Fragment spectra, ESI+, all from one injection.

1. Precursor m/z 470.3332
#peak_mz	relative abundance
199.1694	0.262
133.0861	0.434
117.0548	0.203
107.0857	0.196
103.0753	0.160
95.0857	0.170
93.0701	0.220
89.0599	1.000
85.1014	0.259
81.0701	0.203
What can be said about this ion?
C22H48NO9+; most likely C22H44O9 as [M+NH4]+. No structure assigned. This scan alone may not settle the call. (p = 0.86). Retention 325 s.
Possible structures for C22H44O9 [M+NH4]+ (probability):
CCCCCCCCOCCOCCOCCOCCOCCOCCOCC(=O)O: 0.38
other: 0.62
Fragment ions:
81.0701 = C6H9+
85.1014 = C6H13+
89.0599 = C4H9O2+
93.0701 = C7H9+
95.0857 = C7H11+
103.0753 = C5H11O2+
107.0857 = C8H11+
117.0548 = C5H9O3+
133.0861 = C6H13O3+
199.1694 = C12H23O2+

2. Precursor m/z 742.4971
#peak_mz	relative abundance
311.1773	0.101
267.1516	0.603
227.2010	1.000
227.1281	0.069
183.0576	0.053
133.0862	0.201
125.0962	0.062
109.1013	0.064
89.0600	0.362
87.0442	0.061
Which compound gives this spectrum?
Fragments with one fitting formula: 133.0862 C6H13O3+, 125.0962 C8H13O+, 109.1013 C8H13+, 89.0600 C4H9O2+, 87.0442 C4H7O2+. No confident formula. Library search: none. Retention 370 s.

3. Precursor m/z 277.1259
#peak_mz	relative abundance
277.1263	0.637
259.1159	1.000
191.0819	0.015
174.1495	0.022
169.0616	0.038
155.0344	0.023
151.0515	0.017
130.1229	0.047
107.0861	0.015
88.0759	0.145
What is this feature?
Mass differences fit H2O to 259.1159. Fragments with one fitting formula: 88.0759 C4H10NO+. No confident formula. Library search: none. Retention 36 s.

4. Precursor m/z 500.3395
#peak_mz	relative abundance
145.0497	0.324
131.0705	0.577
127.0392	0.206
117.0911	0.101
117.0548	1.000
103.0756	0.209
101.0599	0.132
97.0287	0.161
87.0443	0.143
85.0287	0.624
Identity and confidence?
Fragments with one fitting formula: 145.0497 C6H9O4+, 131.0705 C6H11O3+, 127.0392 C6H7O3+, 117.0911 C6H13O2+, 117.0548 C5H9O3+, 103.0756 C5H11O2+, 101.0599 C5H9O2+, 97.0287 C5H5O2+, 87.0443 C4H7O2+, 85.0287 C4H5O2+. Candidate ion formulas, none certain: C30H46NO5+ (100% of fragment height). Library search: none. Retention 247 s.

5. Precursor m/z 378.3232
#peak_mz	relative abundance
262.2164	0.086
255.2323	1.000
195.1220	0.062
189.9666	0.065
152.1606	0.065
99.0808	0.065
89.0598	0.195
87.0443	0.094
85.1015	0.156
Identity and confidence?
Fragments with one fitting formula: 99.0808 C6H11O+, 89.0598 C4H9O2+, 87.0443 C4H7O2+, 85.1015 C6H13+. Candidate ion formulas, none certain: C20H44NO5+ (49% of fragment height). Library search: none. Retention 421 s.

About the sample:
Species named by the depositors: Homo sapiens
Mass spectrometer: Q Exactive
Study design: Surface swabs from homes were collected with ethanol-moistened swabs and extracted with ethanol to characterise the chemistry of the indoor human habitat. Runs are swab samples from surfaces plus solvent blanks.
Material: surface swab
Extract: ethanol
Setting: house
Project: Homechem LCMS data
Tags: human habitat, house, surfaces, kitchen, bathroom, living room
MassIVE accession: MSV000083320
